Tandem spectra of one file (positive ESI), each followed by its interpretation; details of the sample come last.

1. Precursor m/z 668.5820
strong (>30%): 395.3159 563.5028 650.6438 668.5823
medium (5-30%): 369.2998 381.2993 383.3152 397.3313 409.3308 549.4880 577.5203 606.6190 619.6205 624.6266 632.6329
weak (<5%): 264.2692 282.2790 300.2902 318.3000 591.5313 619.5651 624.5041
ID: The ion is C40H78NO6+. tR 8.6 min.
Annotated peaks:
  264.2692 C18H34N+
  282.2790 C18H36NO+
  300.2902 C18H38NO2+
  318.3000 C18H40NO3+
  369.2998 C22H41O4+
  381.2993 C23H41O4+
  383.3152 C23H43O4+
  395.3159 C24H43O4+
  397.3313 C24H45O4+
  409.3308 C25H45O4+
  549.4880 C35H65O4+
  563.5028 C36H67O4+
  577.5203 C37H69O4+ (C3H9NO2 lost)
  591.5313 C38H71O4+ (C2H7NO2 lost)
  668.5823 C40H78NO6+ (precursor)

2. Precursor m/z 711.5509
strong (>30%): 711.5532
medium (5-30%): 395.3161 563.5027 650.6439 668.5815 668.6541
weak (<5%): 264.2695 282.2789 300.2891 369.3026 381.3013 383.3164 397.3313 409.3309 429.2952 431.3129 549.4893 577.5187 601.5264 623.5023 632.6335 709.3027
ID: Tentative composition C43H76NaO6+. This scan alone may not settle the call. tR 8.6 min.

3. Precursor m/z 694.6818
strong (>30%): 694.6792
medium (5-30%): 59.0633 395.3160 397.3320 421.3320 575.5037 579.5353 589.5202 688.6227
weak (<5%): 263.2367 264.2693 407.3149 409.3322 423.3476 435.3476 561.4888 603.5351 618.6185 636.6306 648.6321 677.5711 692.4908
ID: Likely inorganic or metal-containing ion. This scan alone may not settle the call. tR 8.7 min.

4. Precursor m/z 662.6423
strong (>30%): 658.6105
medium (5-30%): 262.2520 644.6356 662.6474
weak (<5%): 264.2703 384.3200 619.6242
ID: The ion is C43H84NO3+. This scan alone may not settle the call. Much of the strong signal is not assigned to this ion. tR 8.7 min.

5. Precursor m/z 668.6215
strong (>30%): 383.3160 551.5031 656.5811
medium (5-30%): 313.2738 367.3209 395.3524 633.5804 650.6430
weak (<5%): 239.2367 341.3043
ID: Tentative composition C41H82NO5+. tR 8.8 min.
Annotated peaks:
  239.2367 C16H31O+
  313.2738 C19H37O3+
  341.3043 C21H41O3+
  367.3209 C23H43O3+
  383.3160 C23H43O4+
  395.3524 C25H47O3+
  551.5031 C35H67O4+
  633.5804 C41H77O4+ (H2O + NH3 lost)

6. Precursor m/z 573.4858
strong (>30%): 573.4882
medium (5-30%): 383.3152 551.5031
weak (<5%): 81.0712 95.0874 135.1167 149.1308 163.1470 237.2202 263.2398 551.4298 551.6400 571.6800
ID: Tentatively Octenidine, CCCCCCCCN=c1ccn(CCCCCCCCCCn2ccc(=NCCCCCCCC)cc2)cc1 or a related isomer (C36H62N4, [M+Na]+). Class: Pyridines and derivatives. tR 8.8 min.
Annotated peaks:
  135.1167 C10H15+
  573.4882 C36H62N4Na+ (precursor)
Candidates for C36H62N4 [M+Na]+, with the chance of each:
  Octenidine, CCCCCCCCN=c1ccn(CCCCCCCCCCn2ccc(=NCCCCCCCC)cc2)cc1, p=0.42
  CCCCC(CC)CN=c1ccn(CCCCCCCCCCn2ccc(=NCC(CC)CCCC)cc2)cc1, p=0.03
  not listed, p=0.55

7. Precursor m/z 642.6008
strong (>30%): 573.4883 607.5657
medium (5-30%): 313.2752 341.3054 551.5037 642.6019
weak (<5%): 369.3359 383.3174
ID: The ion is C39H80NO5+. This scan alone may not settle the call. Much of the strong signal is not assigned to this ion. tR 8.8 min.

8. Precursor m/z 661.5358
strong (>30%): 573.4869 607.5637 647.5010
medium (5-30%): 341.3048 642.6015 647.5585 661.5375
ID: The ion is C39H74NaO6+. Another ion of the same compound would help confirm this. Much of the strong signal is not assigned to this ion. tR 8.8 min.

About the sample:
Organism: Rattus norvegicus
Preparation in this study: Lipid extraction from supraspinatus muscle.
This injection: health: rotator cuff tear; material: supraspinatus muscle; time: 30 days after surgery; setting: left shoulder
Project: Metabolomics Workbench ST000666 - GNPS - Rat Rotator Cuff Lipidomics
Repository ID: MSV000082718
